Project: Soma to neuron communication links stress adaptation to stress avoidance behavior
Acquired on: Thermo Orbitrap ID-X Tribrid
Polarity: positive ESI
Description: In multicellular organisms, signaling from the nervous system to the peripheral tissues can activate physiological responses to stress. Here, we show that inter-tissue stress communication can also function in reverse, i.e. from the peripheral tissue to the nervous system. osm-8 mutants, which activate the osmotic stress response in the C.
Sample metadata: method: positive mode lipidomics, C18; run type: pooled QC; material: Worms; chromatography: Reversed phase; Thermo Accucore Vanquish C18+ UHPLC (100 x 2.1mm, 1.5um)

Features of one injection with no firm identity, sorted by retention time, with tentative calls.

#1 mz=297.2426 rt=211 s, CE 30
279.2315 : 100% <C18H31O2+ (loss of H2O)>
177.1357 : 85%
109.1012 : 99% <C8H13+>
78.9469 : 93%
Best ion formula, uncertain: C18H33O3+. Estimated probability 0.89. The spectrum may be mixed.

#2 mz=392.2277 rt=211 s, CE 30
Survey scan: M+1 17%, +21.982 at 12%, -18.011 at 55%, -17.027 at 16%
171.8946 : 39%
149.0232 : 100% <C8H5O3+>
115.0751 : 39% <C6H11O2+>
97.0647 : 41% <C6H9O+>
88.1121 : 75% <C5H14N+>
55.0543 : 36% <C4H7+>
Best ion formula, uncertain: C18H34NO8+. This scan alone may not settle the call. Estimated probability 0.73.

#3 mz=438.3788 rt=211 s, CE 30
380.3148 : 32%
379.2820 : 37%
350.6577 : 16%
239.1496 : 71%
233.0095 : 21%
133.0861 : 94%
102.0964 : 20%
89.0598 : 100%
57.0697 : 30% <C4H9+>
Ion C23H52NO6+, likely [M+NH4]+ of C23H48O6; structure open. Class: Organooxygen compounds. Estimated probability 0.88. The spectrum may be mixed.
Chance of each structure for C23H48O6 [M+NH4]+: 15% 2-[2-[2-[2-(2-tridecoxyethoxy)ethoxy]ethoxy]ethoxy]ethanol, CCCCCCCCCCCCCOCCOCCOCCOCCOCCO | 5% CCCCCCCCCCCC(C)OCCOCCOCCOCCOCCO (in silico) | 80% not listed

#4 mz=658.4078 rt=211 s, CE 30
444.3147 : 3%
184.0731 : 100% <C5H15NO4P+>
177.1127 : 5%
133.0856 : 19%
89.0594 : 22%
A weak lead: PS O-28:4, C34H60NO9P, [M+H]+. Estimated probability 0.57. The spectrum may be mixed.

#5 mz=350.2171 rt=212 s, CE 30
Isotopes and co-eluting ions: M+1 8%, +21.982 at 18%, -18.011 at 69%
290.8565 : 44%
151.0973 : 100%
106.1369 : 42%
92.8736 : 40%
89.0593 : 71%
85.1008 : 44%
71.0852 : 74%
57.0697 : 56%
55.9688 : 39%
Composition C16H32NO7+; not identified further. This scan alone may not settle the call.

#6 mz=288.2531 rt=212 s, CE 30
288.2524 : 25% <precursor>
270.2796 : 19%
113.0595 : 19% <C6H9O2+>
106.0859 : 100% <C4H12NO2+>
88.0755 : 43% <C4H10NO+>
66.0734 : 10%
Tentatively Lauryl diethanolamide, CCCCCCCCCCCC(=O)N(CCO)CCO or a related isomer (C16H33NO3, [M+H]+). Estimated probability 0.61. The spectrum may be mixed.
Chance of each structure for C16H33NO3 [M+H]+: 32% Lauryl diethanolamide, CCCCCCCCCCCC(=O)N(CCO)CCO | 68% not listed

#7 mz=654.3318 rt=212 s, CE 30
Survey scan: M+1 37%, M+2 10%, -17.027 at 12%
638.3182 : 5%
637.3040 : 51% <C33H51O8P2+ (loss of NH3)>
582.2477 : 10%
581.2432 : 100% <C29H43O8P2+ (loss of C4H11N)>
581.1261 : 3%
525.1797 : 25% <C25H35O8P2+>
393.0873 : 8%
246.1362 : 4%
184.0733 : 6% <C5H15NO4P+>
123.1167 : 4% <C9H15+>
Tentatively CC(C)(C)c1ccc(OP2(=O)OCC3(CO2)COP(=O)(Oc2ccc(C(C)(C)C)cc2C(C)(C)C)OC3)c(C(C)(C)C)c1 or a related isomer (C33H50O8P2, [M+NH4]+). This scan alone may not settle the call. Estimated probability 0.51.
Chance of each structure for C33H50O8P2 [M+NH4]+: 36% CC(C)(C)c1ccc(OP2(=O)OCC3(CO2)COP(=O)(Oc2ccc(C(C)(C)C)cc2C(C)(C)C)OC3)c(C(C)(C)C)c1 | 5% CC(C)(C)c1cccc(C(C)(C)C)c1OP1(=O)OCC2(CO1)COP(=O)(Oc1c(C(C)(C)C)cccc1C(C)(C)C)OC2 (in silico) | 59% not listed

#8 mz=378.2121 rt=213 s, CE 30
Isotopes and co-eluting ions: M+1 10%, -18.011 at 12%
204.0255 : 34% <C7H8O7+•>
186.0366 : 31%
142.0993 : 35%
141.0891 : 32%
111.0807 : 39% <C7H11O+>
99.0438 : 86% <C5H7O2+>
97.0647 : 100% <C6H9O+>
85.0645 : 37% <C5H9O+>
71.0490 : 34% <C4H7O+>
57.0335 : 61% <C3H5O+>
Ion C17H32NO8+, likely [M+NH4]+ of C17H28O8; structure open. This scan alone may not settle the call. Estimated probability 0.86.
Chance of each structure for C17H28O8 [M+NH4]+: 34% C(OCC(COCC1CO1)(COCC1CO1)COCC1CO1)C1CO1 | 5% CCC(=O)OCC(COC(=O)CC)(COC(=O)CC)COC(=O)CC | 61% not listed
